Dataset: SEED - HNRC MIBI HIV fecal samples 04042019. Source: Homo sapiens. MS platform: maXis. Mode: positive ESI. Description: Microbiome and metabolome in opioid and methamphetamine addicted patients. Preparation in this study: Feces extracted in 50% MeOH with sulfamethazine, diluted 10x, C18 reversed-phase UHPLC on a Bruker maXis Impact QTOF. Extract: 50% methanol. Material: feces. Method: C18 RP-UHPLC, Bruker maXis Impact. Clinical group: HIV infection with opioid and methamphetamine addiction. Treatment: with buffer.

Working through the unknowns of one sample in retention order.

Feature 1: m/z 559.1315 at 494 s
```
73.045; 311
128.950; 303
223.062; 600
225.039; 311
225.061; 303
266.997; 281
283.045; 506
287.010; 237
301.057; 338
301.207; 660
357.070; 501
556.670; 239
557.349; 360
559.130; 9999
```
Reads as siloxane background ion. This scan alone may not settle the call. Estimated probability 0.93.

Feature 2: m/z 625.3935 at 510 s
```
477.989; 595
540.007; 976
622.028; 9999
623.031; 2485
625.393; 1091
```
Tentative composition C34H57O10+. This spectrum alone may not be enough to confirm it. Much of the strong signal is not assigned to this ion.

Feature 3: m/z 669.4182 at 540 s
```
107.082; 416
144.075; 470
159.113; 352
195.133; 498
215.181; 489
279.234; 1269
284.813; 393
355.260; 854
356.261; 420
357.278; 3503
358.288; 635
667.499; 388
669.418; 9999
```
Ion C34H62NaO11+, likely [M+Na]+ of C34H62O11; structure open. Another ion of the same compound would help confirm this. Estimated probability 0.85.

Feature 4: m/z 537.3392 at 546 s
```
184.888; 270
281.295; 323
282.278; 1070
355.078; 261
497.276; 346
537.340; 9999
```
Tentative composition C28H50NaO8+. Another ion of the same compound would help confirm this.

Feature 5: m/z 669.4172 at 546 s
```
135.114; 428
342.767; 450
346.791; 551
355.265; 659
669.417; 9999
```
The ion is C34H62NaO11+. Another ion of the same compound would help confirm this.

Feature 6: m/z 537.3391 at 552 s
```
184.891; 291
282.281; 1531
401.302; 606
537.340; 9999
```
The ion is C28H50NaO8+. Another ion of the same compound would help confirm this.

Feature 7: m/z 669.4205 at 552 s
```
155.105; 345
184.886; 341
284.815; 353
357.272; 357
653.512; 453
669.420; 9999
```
Tentative composition C34H62NaO11+. Another ion of the same compound would help confirm this.

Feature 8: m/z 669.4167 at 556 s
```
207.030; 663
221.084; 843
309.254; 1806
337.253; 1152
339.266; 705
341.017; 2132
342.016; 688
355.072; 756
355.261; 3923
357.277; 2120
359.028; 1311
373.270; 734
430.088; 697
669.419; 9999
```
Tentative composition C34H62NaO11+. Another ion of the same compound would help confirm this. Estimated probability 0.68.

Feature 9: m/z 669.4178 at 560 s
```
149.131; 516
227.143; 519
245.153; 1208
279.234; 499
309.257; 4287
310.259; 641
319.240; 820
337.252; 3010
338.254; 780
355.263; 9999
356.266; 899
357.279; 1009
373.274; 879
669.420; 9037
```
Tentative composition C34H62NaO11+. Another ion of the same compound would help confirm this. Estimated probability 0.73.

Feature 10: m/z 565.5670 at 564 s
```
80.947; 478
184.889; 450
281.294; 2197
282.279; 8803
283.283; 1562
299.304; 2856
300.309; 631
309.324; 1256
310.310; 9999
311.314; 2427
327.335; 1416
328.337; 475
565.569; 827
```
[M+H]+ of C36H72N2O2; probably N-[2-(hexadecanoylamino)ethyl]octadecanamide, CCCCCCCCCCCCCCCCCC(=O)NCCNC(=O)CCCCCCCCCCCCCCC or a near isomer. Class: Fatty Acyls. Estimated probability 0.73.
Candidates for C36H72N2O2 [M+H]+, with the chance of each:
0.73 N-[2-(hexadecanoylamino)ethyl]octadecanamide, CCCCCCCCCCCCCCCCCC(=O)NCCNC(=O)CCCCCCCCCCCCCCC
0.27 not listed

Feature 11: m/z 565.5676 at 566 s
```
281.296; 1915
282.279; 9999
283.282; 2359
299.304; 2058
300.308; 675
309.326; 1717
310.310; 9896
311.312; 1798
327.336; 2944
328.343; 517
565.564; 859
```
[M+H]+ of C36H72N2O2; probably N-[2-(hexadecanoylamino)ethyl]octadecanamide, CCCCCCCCCCCCCCCCCC(=O)NCCNC(=O)CCCCCCCCCCCCCCC or a near isomer. Class: Fatty Acyls. Estimated probability 0.73.
Candidates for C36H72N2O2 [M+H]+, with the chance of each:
0.73 N-[2-(hexadecanoylamino)ethyl]octadecanamide, CCCCCCCCCCCCCCCCCC(=O)NCCNC(=O)CCCCCCCCCCCCCCC
0.27 not listed

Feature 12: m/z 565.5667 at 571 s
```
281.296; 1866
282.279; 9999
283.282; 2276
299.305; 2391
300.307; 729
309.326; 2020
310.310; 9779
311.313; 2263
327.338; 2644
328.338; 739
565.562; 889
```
Peaks explained: 327.338 C20H43N2O+, 310.310 C20H40NO+, 299.305 C18H39N2O+, 282.279 C18H36NO+. [M+H]+ of C36H72N2O2; probably N-[2-(hexadecanoylamino)ethyl]octadecanamide, CCCCCCCCCCCCCCCCCC(=O)NCCNC(=O)CCCCCCCCCCCCCCC or a near isomer. Estimated probability 0.73.
Candidates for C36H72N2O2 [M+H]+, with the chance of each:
0.73 N-[2-(hexadecanoylamino)ethyl]octadecanamide, CCCCCCCCCCCCCCCCCC(=O)NCCNC(=O)CCCCCCCCCCCCCCC
0.27 not listed

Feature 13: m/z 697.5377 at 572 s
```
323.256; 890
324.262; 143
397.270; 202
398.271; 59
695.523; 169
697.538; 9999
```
Ion C42H74NaO6+, likely [M+Na]+ of C42H74O6; structure open. Class: Steroids and steroid derivatives. Estimated probability 0.81.
Candidates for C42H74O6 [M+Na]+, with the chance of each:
0.14 CCCCCCC(O)CCCCCCCCCCC(=O)OC1CCC2(C)C(CCC3C2CC(O)C2(C)C(C(C)CCC(=O)O)CCC32)C1 (in silico)
0.04 CCCCCCC(O)CCCCCCCCCCC(=O)OC1CCC2(C)C(C1)CC(O)C1C2CCC2(C)C(C(C)CCC(=O)O)CCC12 (in silico)
0.82 not listed

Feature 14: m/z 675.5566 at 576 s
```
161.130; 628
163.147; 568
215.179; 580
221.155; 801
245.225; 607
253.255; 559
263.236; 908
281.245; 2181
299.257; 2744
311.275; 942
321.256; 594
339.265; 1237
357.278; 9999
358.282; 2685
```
Ion C42H75O6+, likely [M+H]+ of C42H74O6; structure open. This scan alone may not settle the call. Estimated probability 0.78.
Candidates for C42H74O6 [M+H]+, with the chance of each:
0.11 CCCCCCC(O)CCCCCCCCCCC(=O)OC1CCC2(C)C(C1)CC(O)C1C2CCC2(C)C(C(C)CCC(=O)O)CCC12 (in silico)
0.04 CCCCCCCCCCCCCCCCCC(=O)OC1CCC2(C)C(C1)CC(O)C1C2CC(O)C2(C)C(C(C)CCC(=O)O)CCC12
0.85 not listed

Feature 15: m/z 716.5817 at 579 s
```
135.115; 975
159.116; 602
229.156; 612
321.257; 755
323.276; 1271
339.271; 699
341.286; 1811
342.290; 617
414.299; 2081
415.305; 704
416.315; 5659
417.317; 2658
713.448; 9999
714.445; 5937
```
Tentative composition C44H78NO6+. This scan alone may not settle the call.
